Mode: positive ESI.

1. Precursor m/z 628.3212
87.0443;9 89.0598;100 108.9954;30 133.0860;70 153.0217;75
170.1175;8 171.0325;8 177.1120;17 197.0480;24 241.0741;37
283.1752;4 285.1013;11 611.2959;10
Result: By mass alone: 170.1175 C9H16NO2+, 133.0860 C6H13O3+, 89.0598 C4H9O2+, 87.0443 C4H7O2+. No confident formula. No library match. Observed at 245 s.

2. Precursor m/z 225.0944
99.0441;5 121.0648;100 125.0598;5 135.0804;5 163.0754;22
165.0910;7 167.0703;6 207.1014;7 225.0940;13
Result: Tentative composition C12H17O2S+. Observed at 246 s.
Peaks: m/z 225.0940 precursor; m/z 165.0910 C10H13O2+ (loss of C2H4S); m/z 163.0754 C10H11O2+ (loss of C2H6S); m/z 135.0804 C9H11O+ (loss of C3H6OS); m/z 125.0598 C7H9O2+; m/z 121.0648 C8H9O+; m/z 99.0441 C5H7O2+

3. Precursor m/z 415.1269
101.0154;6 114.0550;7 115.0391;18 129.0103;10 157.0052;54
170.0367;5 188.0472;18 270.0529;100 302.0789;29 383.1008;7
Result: By mass alone: 115.0391 C5H7O3+, 114.0550 C5H8NO2+. Tentative formulas, best first: C18H24ClN2O7+ 0.14. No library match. Observed at 416 s.

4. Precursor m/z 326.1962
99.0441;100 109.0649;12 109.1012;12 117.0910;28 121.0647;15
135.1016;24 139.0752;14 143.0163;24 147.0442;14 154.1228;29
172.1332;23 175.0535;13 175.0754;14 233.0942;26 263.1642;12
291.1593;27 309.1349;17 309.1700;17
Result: Likely formula C17H27NO5 ([M+H]+, ion C17H28NO5+). Observed at 441 s.
Peaks: m/z 309.1700 C17H25O5+ (loss of NH3); m/z 291.1593 C17H23O4+ (loss of H2O + NH3); m/z 263.1642 C16H23O3+ (loss of CH5NO2); m/z 175.0754 C11H11O2+; m/z 172.1332 C9H18NO2+; m/z 154.1228 C9H16NO+; m/z 147.0442 C9H7O2+; m/z 139.0752 C8H11O2+; m/z 135.1016 C6H15O3+; m/z 121.0647 C8H9O+; m/z 117.0910 C6H13O2+; m/z 109.1012 C8H13+; m/z 109.0649 C7H9O+; m/z 99.0441 C5H7O2+

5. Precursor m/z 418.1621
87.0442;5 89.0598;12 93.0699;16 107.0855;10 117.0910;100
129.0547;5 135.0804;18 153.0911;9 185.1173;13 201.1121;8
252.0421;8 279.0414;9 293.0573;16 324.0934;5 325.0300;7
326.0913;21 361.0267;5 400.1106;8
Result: By mass alone: 153.0911 C9H13O2+, 135.0804 C9H11O+, 117.0910 C6H13O2+, 107.0855 C8H11+, 93.0699 C7H9+, 89.0598 C4H9O2+. No confident formula. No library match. Observed at 541 s.

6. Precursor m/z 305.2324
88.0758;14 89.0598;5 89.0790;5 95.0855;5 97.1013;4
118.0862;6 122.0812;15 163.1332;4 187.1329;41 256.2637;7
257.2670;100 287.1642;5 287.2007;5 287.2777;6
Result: Ion formula C16H33O5+; adduct and structure open. A better scan would help confirm this. Observed at 554 s.

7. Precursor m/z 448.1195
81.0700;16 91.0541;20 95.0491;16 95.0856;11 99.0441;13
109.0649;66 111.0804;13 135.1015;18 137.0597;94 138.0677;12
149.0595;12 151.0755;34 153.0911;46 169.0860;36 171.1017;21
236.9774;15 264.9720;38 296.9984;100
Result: By mass alone: 171.1017 C9H15O3+, 169.0860 C9H13O3+, 153.0911 C9H13O2+, 151.0755 C9H11O2+, 137.0597 C8H9O2+, 135.1015 C6H15O3+, 111.0804 C7H11O+, 109.0649 C7H9O+, 99.0441 C5H7O2+, 95.0856 C7H11+, 95.0491 C6H7O+, 91.0541 C7H7+, 81.0700 C6H9+. No confident formula. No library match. Observed at 560 s.

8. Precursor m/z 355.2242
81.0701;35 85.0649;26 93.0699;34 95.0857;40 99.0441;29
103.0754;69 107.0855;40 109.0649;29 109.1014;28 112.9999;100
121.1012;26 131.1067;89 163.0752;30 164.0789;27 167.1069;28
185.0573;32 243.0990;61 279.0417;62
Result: Tentative composition C16H36O6P+. The call may need more than this one scan. Observed at 569 s.
Ranked candidates for C16H35O6P [M+H]+: 0.10 CCCCOCCOP(=O)(OCCCC)OCCOCCCC (in silico); 0.90 something else
Peaks: m/z 243.0990 C8H20O6P+; m/z 185.0573 C5H14O5P+; m/z 167.1069 C10H15O2+; m/z 163.0752 C10H11O2+; m/z 131.1067 C7H15O2+; m/z 121.1012 C9H13+; m/z 112.9999 CH6O4P+; m/z 109.1014 C8H13+; m/z 109.0649 C7H9O+; m/z 107.0855 C8H11+; m/z 103.0754 C5H11O2+; m/z 99.0441 C5H7O2+; m/z 95.0857 C7H11+; m/z 93.0699 C7H9+; m/z 85.0649 C5H9O+; m/z 81.0701 C6H9+

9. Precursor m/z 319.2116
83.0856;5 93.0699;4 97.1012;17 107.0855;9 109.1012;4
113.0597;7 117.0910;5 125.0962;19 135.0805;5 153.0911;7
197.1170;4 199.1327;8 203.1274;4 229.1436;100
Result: Tentative composition C16H31O6+. Observed at 579 s.
Ranked candidates for C16H30O6 [M+H]+: 0.13 10-[2-(2-ethoxyethoxy)ethoxy]-10-oxodecanoic acid, CCOCCOCCOC(=O)CCCCCCCCC(=O)O; 0.06 2-dodecylbutanediperoxoic acid, CCCCCCCCCCCCC(CC(=O)OO)C(=O)OO; 0.81 something else
Peaks: m/z 229.1436 C12H21O4+ (loss of C4H10O2); m/z 203.1274 C10H19O4+; m/z 199.1327 C11H19O3+; m/z 153.0911 C9H13O2+; m/z 135.0805 C9H11O+; m/z 125.0962 C8H13O+; m/z 117.0910 C6H13O2+; m/z 113.0597 C6H9O2+; m/z 109.1012 C8H13+; m/z 107.0855 C8H11+; m/z 97.1012 C7H13+; m/z 93.0699 C7H9+; m/z 83.0856 C6H11+

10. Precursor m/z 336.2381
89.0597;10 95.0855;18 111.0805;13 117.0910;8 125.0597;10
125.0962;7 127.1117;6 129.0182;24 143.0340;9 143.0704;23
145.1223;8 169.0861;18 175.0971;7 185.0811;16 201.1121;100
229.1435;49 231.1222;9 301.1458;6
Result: Tentative composition C16H34NO6+. This ion alone may not settle the call. Much of the strong signal is not assigned to this ion. Observed at 589 s.

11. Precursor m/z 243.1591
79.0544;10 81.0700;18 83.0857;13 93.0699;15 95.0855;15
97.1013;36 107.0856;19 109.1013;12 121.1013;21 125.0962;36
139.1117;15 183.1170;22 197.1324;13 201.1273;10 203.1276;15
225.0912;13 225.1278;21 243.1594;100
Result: Tentative composition C13H23O4+. Observed at 601 s.
Peaks: m/z 243.1594 precursor; m/z 203.1276 C10H19O4+ (loss of C3H4); m/z 139.1117 C9H15O+; m/z 125.0962 C8H13O+; m/z 121.1013 C9H13+; m/z 109.1013 C8H13+; m/z 107.0856 C8H11+; m/z 97.1013 C7H13+; m/z 95.0855 C7H11+; m/z 93.0699 C7H9+; m/z 83.0857 C6H11+; m/z 81.0700 C6H9+; m/z 79.0544 C6H7+

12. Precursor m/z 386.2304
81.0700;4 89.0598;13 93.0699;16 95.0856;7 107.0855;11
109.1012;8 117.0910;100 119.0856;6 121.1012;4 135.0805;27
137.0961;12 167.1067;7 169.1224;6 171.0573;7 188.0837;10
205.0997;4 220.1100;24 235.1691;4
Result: By mass alone: 169.1224 C10H17O2+, 167.1067 C10H15O2+, 137.0961 C9H13O+, 135.0805 C9H11O+, 119.0856 C9H11+, 117.0910 C6H13O2+, 109.1012 C8H13+, 107.0855 C8H11+, 95.0856 C7H11+, 93.0699 C7H9+, 89.0598 C4H9O2+. No confident formula. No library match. Observed at 605 s.

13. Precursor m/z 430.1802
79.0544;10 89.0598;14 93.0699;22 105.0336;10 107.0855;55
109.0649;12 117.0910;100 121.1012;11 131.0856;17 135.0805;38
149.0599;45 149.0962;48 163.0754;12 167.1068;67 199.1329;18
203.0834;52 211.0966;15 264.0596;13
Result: By mass alone: 167.1068 C10H15O2+, 149.0962 C10H13O+, 135.0805 C9H11O+, 131.0856 C10H11+, 121.1012 C9H13+, 117.0910 C6H13O2+, 109.0649 C7H9O+, 107.0855 C8H11+, 93.0699 C7H9+, 89.0598 C4H9O2+, 79.0544 C6H7+. No confident formula. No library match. Observed at 610 s.

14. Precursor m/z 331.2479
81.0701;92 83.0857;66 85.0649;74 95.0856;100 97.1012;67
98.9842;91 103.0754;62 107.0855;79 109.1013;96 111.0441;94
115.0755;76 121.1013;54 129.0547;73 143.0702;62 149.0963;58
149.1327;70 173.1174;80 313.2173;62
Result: Likely formula C18H34O5 ([M+H]+, ion C18H35O5+). Observed at 614 s.
Peaks: m/z 173.1174 C9H17O3+; m/z 149.1327 C11H17+; m/z 149.0963 C10H13O+; m/z 143.0702 C7H11O3+; m/z 129.0547 C6H9O3+; m/z 121.1013 C9H13+; m/z 115.0755 C6H11O2+; m/z 111.0441 C6H7O2+; m/z 109.1013 C8H13+; m/z 107.0855 C8H11+; m/z 103.0754 C5H11O2+; m/z 97.1012 C7H13+; m/z 95.0856 C7H11+; m/z 85.0649 C5H9O+; m/z 83.0857 C6H11+; m/z 81.0701 C6H9+

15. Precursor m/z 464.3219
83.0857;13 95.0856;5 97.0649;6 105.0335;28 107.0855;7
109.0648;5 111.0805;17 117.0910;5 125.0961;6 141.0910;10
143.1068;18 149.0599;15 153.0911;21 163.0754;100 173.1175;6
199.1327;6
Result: Tentative composition C23H46NO8+. This ion alone may not settle the call. Observed at 614 s.
Peaks: m/z 199.1327 C11H19O3+; m/z 173.1175 C9H17O3+; m/z 163.0754 C10H11O2+; m/z 153.0911 C9H13O2+; m/z 149.0599 C9H9O2+; m/z 143.1068 C8H15O2+; m/z 141.0910 C8H13O2+; m/z 125.0961 C8H13O+; m/z 117.0910 C6H13O2+; m/z 111.0805 C7H11O+; m/z 109.0648 C7H9O+; m/z 107.0855 C8H11+; m/z 105.0335 C7H5O+; m/z 97.0649 C6H9O+; m/z 95.0856 C7H11+; m/z 83.0857 C6H11+

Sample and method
Source given for the study: environmental samples
Instrument: Q Exactive
Study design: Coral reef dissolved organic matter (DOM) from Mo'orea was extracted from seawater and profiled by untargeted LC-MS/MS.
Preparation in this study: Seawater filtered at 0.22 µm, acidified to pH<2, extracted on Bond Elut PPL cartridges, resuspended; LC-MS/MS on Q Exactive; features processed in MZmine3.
Method: Q Exactive LC-MS/MS, PPL extract
Material: seawater DOM (PPL extract)
Setting: coral reef, Mo'orea
Study: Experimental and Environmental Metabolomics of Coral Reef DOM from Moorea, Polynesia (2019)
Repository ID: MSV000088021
